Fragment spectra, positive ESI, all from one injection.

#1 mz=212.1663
{130.0872, 100} [C6H12NO2+ loss of C6H10] / {212.1646, 73} [C12H22NO2+ precursor] / {131.0888, 13}
{84.0437, 12} [C4H6NO+] / {170.1919, 9} / {195.1246, 8}
{131.0574, 6}
Ion C12H22NO2+, likely [M+H]+ of C12H21NO2; structure open. Confidence 0.83. Retention 781 s.

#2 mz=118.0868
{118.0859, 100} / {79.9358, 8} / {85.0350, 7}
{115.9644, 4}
Tentative composition C5H12NO2+. Retention 783 s.

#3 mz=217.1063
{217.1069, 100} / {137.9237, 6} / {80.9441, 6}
Reads as inorganic or metal-containing ion. This scan alone may not settle the call. Confidence 0.78. Retention 785 s.

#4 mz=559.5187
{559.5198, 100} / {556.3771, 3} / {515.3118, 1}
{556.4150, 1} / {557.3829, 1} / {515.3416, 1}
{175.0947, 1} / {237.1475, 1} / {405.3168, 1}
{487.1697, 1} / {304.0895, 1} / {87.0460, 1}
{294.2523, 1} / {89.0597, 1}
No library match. Formula: undetermined. Low-mass fragments fit 89.0597 C4H9O2+, 87.0460 C4H7O2+. Often a marker: 89.0597 (polyethylene glycol unit); isomers are possible. Retention 790 s.

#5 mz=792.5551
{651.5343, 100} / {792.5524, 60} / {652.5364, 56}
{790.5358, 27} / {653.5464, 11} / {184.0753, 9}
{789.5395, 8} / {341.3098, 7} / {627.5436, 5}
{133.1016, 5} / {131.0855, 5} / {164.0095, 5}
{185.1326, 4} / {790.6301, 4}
The ion is C45H79NO8P+. Retention 797 s.

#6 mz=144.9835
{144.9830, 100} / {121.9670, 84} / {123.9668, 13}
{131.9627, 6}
Reads as inorganic or metal-containing ion. Confidence 0.80. Retention 798 s.

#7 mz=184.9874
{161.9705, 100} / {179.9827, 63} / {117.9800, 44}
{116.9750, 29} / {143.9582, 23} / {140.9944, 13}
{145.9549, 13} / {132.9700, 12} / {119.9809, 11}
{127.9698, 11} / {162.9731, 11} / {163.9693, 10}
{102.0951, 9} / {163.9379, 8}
Reads as inorganic or metal-containing ion. Confidence 0.80. Retention 798 s.

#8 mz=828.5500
{828.5547, 100} [C46H80NNaO8P+ precursor] / {184.0750, 40} / {645.4885, 32}
{769.4768, 20} [C43H71NaO8P+ loss of C3H9N] / {146.9846, 18} [C4H4O4P+] / {646.5028, 14}
{757.5529, 11} / {825.5500, 8} / {771.4856, 7}
{824.5442, 6} / {756.5526, 6} / {572.3297, 6}
{522.3510, 5} / {623.4692, 5}
Tentative composition C46H80NNaO8P+. Confidence 0.58. Retention 800 s.

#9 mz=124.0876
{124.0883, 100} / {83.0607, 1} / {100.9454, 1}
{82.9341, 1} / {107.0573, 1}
The ion is C6H10N3+. Retention 806 s.

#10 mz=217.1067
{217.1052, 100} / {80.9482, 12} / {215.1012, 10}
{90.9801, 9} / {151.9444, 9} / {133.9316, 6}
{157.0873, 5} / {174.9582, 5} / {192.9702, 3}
Reads as inorganic or metal-containing ion. This scan alone may not settle the call. Confidence 0.77. Retention 817 s.

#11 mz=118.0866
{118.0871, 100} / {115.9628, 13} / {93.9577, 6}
The ion is C5H12NO2+. Retention 817 s.

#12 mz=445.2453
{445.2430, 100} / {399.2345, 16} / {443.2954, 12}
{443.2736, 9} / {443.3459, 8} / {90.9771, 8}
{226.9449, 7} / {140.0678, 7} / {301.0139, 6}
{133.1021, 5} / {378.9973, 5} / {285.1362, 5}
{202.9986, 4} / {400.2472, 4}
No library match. Formula: undetermined. Low-mass fragments fit 133.1021 C10H13+. Retention 818 s.

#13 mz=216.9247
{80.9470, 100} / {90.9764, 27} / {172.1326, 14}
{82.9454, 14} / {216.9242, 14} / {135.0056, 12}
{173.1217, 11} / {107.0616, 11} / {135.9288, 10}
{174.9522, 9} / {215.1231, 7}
Probably not a sample metabolite as such: salt cluster ion, C2O2ClF3Na3+. Confidence 0.97. Retention 819 s.

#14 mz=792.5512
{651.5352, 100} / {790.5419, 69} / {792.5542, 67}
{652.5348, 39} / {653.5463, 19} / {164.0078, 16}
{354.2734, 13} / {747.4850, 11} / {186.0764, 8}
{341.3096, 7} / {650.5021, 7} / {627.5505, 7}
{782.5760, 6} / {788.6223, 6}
Tentative composition C45H79NO8P+. Retention 822 s.

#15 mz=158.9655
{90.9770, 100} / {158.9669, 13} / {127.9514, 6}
Probably not a sample metabolite as such: salt cluster ion, C2H2O4Na3+. This scan alone may not settle the call. Confidence 0.91. Retention 823 s.

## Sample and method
Species: Mus musculus
MS platform: Bruker impact HD (Q-TOF)
Study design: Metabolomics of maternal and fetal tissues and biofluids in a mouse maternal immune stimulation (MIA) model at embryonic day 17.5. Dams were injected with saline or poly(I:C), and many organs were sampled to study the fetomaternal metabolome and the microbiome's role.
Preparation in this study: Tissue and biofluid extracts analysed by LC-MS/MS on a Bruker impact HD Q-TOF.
Treatment: saline (vehicle control)
Time: embryonic day 17.5
Material: fetal brain
Study: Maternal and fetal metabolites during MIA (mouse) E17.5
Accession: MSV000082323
